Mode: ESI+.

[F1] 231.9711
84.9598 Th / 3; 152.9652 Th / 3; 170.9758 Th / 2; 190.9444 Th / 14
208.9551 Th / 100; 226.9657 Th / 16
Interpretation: Likely inorganic or metal-containing ion. Confidence 0.80. It comes off at 0.5 min.

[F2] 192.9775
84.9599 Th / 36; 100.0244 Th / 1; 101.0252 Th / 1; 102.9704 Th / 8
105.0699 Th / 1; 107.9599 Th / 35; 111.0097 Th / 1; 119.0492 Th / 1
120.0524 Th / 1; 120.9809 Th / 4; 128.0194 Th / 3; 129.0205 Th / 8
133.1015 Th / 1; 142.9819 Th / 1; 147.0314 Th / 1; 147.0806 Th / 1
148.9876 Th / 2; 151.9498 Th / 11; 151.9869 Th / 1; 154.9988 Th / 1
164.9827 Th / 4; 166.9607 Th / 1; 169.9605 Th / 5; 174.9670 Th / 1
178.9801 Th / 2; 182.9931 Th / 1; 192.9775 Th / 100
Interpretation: Probably not a sample metabolite as such: calcium adduct ion, CaC3H4N3O3Na+. Confidence 0.76. It comes off at 0.6 min.

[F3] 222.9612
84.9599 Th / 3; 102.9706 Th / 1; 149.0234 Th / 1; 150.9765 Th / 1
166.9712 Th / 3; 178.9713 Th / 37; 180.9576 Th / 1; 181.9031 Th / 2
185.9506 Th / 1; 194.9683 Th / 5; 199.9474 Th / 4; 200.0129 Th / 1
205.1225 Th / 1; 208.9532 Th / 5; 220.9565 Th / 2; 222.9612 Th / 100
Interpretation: Likely inorganic or metal-containing ion. This scan alone may not settle the call. Confidence 0.78. It comes off at 0.6 min.

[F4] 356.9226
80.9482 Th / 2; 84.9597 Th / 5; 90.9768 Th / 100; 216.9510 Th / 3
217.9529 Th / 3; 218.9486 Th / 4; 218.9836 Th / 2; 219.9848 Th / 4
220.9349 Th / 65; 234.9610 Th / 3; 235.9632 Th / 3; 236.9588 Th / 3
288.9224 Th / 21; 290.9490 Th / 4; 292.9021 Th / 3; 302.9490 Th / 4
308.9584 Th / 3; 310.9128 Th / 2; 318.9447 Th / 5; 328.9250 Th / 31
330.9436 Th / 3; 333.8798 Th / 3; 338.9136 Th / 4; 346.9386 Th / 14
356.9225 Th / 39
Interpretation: Likely inorganic or metal-containing ion. Confidence 0.80. It comes off at 0.6 min.

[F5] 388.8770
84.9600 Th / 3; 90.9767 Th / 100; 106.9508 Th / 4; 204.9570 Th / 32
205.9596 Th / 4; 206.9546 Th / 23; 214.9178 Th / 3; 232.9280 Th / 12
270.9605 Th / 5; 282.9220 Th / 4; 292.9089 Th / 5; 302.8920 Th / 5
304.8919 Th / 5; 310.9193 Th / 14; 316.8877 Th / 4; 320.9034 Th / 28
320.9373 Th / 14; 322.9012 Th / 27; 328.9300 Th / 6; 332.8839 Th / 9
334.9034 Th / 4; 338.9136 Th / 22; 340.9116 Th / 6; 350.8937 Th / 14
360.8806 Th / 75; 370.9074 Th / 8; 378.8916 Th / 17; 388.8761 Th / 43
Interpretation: Likely inorganic or metal-containing ion. Confidence 0.80. It comes off at 0.6 min.

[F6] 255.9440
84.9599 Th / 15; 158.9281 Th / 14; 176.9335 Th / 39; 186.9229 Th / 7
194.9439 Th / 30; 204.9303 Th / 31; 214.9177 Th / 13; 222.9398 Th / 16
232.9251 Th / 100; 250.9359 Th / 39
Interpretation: Likely inorganic or metal-containing ion. Confidence 0.80. It comes off at 0.6 min.

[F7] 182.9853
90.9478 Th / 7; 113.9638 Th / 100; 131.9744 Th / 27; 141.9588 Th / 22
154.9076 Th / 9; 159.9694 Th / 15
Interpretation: Likely inorganic or metal-containing ion. Confidence 0.80. It comes off at 0.6 min.

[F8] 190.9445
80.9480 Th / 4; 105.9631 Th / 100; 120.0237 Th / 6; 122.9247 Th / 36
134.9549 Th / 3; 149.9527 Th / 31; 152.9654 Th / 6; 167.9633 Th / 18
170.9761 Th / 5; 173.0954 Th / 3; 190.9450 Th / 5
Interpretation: Likely inorganic or metal-containing ion. Confidence 0.80. It comes off at 0.6 min.

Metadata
Source given for the study: environmental samples
Instrument: Q Exactive
Preparation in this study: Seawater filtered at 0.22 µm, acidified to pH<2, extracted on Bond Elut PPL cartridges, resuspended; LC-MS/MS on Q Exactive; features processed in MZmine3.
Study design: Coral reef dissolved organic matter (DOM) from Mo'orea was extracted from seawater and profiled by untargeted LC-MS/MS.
Setting: coral reef, Mo'orea
Material: seawater DOM (PPL extract)
Method: Q Exactive LC-MS/MS, PPL extract
Data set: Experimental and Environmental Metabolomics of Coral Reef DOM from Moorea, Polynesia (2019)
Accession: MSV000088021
